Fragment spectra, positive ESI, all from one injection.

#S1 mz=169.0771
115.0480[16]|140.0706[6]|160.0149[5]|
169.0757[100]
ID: The ion is C11H9N2+. A better scan would help confirm this. tR 2.5 min.

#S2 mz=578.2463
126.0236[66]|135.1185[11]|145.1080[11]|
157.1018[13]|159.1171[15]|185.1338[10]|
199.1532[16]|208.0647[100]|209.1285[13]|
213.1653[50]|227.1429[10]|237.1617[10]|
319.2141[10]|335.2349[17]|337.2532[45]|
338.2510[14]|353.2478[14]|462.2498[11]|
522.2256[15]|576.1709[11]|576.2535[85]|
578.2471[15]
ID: Ion C26H44NO9S2+, likely [M+H]+ of C26H43NO9S2; structure open. A better scan would help confirm this. tR 4.1 min.
Structure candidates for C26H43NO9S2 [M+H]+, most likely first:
CC(CCC(=O)NCCS(=O)(=O)O)C1CCC2C3CCC4CC(OS(=O)(=O)O)CCC4(C)C3CC(=O)C12C (in silico) (0.12)
none of these (0.88)
Fragment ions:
578.2471: precursor
335.2349: C24H31O+
237.1617: C18H21+
227.1429: C16H19O+
208.0647: C7H14NO4S+
185.1338: C14H17+
159.1171: C12H15+
157.1018: C12H13+

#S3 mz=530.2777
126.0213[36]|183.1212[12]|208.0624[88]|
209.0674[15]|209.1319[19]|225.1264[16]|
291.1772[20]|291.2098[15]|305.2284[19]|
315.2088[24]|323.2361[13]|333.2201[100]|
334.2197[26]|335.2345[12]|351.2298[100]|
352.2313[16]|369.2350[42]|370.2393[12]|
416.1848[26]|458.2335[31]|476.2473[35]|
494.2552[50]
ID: Ion C26H44NO8S+, likely [M+H]+ of C26H43NO8S; structure open. Class: Steroids and steroid derivatives. A better scan would help confirm this. tR 3.7 min.
Fragment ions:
494.2552: C26H40NO6S+ loss of 2 H2O
476.2473: C26H38NO5S+ loss of 3 H2O
458.2335: C26H36NO4S+ loss of H8O4
351.2298: C24H31O2+ loss of C2H13NO6S
335.2345: C24H31O+ loss of C2H13NO7S
333.2201: C24H29O+ loss of C2H15NO7S
323.2361: C23H31O+
315.2088: C24H27+
291.2098: C22H27+
225.1264: C16H17O+
209.1319: C16H17+
208.0624: C7H14NO4S+
183.1212: C11H19S+
126.0213: C2H8NO3S+

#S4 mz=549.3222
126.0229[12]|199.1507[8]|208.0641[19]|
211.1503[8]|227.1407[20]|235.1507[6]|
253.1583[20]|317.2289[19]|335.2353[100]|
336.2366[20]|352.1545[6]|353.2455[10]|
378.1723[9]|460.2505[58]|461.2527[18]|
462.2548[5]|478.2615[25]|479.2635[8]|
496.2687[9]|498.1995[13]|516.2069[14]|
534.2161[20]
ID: Tentative composition C26H49N2O8S+. This ion alone may not settle the call. tR 4.0 min.
Fragment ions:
496.2687: C26H42NO6S+ loss of 2 H2O + NH3
478.2615: C26H40NO5S+ loss of H9NO3
460.2505: C26H38NO4S+ loss of H11NO4
317.2289: C17H33O5+
235.1507: C15H23S+
211.1503: C13H23S+
208.0641: C7H14NO4S+
199.1507: C12H23S+
126.0229: C2H8NO3S+

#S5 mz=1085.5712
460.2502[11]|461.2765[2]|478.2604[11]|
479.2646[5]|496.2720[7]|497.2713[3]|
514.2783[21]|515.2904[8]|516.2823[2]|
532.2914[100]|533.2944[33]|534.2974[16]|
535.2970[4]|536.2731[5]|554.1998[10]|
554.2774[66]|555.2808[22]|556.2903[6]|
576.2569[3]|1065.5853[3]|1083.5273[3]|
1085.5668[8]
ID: Tentative composition C52H90N2NaO16S2+. This ion alone may not settle the call. Some main peaks are unassigned, so the spectrum may be mixed. tR 4.1 min.

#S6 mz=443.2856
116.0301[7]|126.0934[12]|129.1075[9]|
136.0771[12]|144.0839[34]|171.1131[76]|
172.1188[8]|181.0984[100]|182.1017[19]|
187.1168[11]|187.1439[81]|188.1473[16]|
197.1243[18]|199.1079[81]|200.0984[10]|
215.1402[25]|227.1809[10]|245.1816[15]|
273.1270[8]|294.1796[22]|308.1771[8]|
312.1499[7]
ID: Tentative composition C21H39N4O6+. tR 3.1 min.
Fragment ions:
294.1796: C15H24N3O3+ loss of C6H15NO3
227.1809: C17H23+
215.1402: C10H19N2O3+
199.1079: C9H15N2O3+
197.1243: C5H17N4O4+
187.1439: C9H19N2O2+
181.0984: C9H13N2O2+
171.1131: C8H15N2O2+

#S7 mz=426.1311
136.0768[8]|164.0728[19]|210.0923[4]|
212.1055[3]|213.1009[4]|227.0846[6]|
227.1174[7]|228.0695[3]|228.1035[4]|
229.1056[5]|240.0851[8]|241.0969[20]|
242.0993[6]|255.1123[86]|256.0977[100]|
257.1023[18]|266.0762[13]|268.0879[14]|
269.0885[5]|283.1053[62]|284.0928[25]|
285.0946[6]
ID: Ranked ion formulas (unconfirmed): C18H24N3O7S+ (score 0.44, explains 100%); C22H24N3O2S2+ (score 0.32, explains 100%); C21H20N3O7+ (score 0.09, explains 94%). tR 2.9 min.

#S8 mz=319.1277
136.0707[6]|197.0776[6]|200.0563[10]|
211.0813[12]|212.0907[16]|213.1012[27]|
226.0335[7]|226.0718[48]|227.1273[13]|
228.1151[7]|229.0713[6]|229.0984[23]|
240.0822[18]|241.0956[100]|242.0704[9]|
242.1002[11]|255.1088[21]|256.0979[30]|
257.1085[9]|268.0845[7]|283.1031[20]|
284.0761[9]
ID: Tentative composition C16H19N2O5+. This ion alone may not settle the call. tR 3.4 min.
Fragment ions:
256.0979: C15H14NO3+ loss of CH5NO2
241.0956: C14H13N2O2+ loss of C2H6O3
229.0984: C13H13N2O2+ loss of C3H6O3
226.0718: C10H12NO5+ loss of C6H7N
213.1012: C13H13N2O+ loss of C3H6O4
212.0907: C10H14NO4+ loss of C6H5NO
200.0563: C8H10NO5+ loss of C8H9N

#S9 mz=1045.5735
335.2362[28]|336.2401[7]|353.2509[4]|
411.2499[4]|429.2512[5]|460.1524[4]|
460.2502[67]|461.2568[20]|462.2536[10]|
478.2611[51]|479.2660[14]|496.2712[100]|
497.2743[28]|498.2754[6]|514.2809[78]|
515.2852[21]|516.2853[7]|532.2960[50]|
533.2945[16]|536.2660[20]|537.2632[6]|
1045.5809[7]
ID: Tentative composition C52H89N2O15S2+. This ion alone may not settle the call. tR 4.0 min.
Fragment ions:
460.1524: C30H22NO4+

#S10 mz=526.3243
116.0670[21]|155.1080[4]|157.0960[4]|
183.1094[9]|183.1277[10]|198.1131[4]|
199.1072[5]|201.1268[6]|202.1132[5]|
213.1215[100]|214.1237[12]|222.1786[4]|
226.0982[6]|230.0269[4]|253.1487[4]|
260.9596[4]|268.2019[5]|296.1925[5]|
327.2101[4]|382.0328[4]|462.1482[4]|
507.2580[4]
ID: Ion C25H44N5O7+, likely [M+H]+ of C25H43N5O7; structure open. Class: Polypeptides. A better scan would help confirm this. tR 2.8 min.
Fragment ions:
327.2101: C13H31N2O7+ loss of C12H13N3
296.1925: C10H26N5O5+
268.2019: C14H26N3O2+
226.0982: C13H12N3O+
201.1268: C14H17O+
199.1072: C9H15N2O3+
183.1094: C4H15N4O4+
157.0960: C7H13N2O2+

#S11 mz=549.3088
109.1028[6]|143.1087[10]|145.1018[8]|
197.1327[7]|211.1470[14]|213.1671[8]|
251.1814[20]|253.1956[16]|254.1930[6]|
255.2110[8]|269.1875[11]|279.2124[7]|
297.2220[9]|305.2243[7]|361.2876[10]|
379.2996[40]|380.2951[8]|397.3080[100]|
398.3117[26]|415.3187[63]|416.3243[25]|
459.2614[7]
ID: Ion C27H49O9S+, likely [M+H]+ of C27H48O9S; structure open. Some main peaks are unassigned, so the spectrum may be mixed. tR 4.4 min.

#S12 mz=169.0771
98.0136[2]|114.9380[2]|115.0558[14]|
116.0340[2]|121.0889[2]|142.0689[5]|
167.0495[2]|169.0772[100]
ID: The ion is C11H9N2+. A better scan would help confirm this. tR 2.6 min.

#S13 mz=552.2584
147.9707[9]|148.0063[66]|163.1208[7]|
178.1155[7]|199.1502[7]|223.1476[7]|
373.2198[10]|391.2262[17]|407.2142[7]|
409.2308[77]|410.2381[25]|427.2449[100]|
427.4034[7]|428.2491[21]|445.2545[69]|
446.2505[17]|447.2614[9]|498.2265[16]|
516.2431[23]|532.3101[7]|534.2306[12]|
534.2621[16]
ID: Ion C26H43NNaO8S+, likely [M+Na]+ of C26H43NO8S; structure open. Class: Steroids and steroid derivatives. tR 3.7 min.
Fragment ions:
410.2381: C22H36NO4S+ loss of C4H7NaO4
199.1502: C12H23S+
148.0063: C4H6NO3S+
147.9707: C3H2NO4S+

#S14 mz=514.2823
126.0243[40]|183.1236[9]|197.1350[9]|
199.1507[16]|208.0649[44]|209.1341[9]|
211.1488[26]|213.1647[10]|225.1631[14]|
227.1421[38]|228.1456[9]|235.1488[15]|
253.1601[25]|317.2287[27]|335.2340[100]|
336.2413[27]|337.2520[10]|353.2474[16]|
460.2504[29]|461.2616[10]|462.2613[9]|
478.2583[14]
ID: Tentatively 7-oxo-taurodeoxycholate, CC(CCC(=O)NCCS(=O)(=O)O)C1CCC2C3C(=O)CC4CC(O)CCC4(C)C3CC(O)C12C (C26H43NO7S, [M+H]+). Class: Steroids and steroid derivatives. tR 3.9 min.
Structure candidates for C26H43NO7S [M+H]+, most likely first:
7-oxo-taurodeoxycholate, CC(CCC(=O)NCCS(=O)(=O)O)C1CCC2C3C(=O)CC4CC(O)CCC4(C)C3CC(O)C12C (0.52)
none of these (0.48)
Fragment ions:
478.2583: C26H40NO5S+ loss of 2 H2O
460.2504: C26H38NO4S+ loss of 3 H2O
337.2520: C24H33O+ loss of C2H11NO6S
335.2340: C24H31O+ loss of C2H13NO6S
235.1488: C18H19+
227.1421: C16H19O+
225.1631: C17H21+
213.1647: C16H21+
211.1488: C16H19+
209.1341: C13H21S+
208.0649: C7H14NO4S+
199.1507: C12H23S+
197.1350: C12H21S+

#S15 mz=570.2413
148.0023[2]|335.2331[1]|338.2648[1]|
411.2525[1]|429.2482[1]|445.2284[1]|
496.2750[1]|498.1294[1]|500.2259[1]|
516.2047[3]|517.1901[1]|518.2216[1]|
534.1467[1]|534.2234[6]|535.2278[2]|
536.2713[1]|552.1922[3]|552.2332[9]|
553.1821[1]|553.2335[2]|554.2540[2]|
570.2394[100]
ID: Mass differences fit H2O to 552.2332, 2 H2O to 534.2234. tR 4.0 min.

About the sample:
Source given for the study: animalia
MS platform: maXis
Preparation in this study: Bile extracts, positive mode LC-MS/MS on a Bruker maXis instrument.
Material: bile
Method: positive mode LC-MS/MS, maXis
Dataset: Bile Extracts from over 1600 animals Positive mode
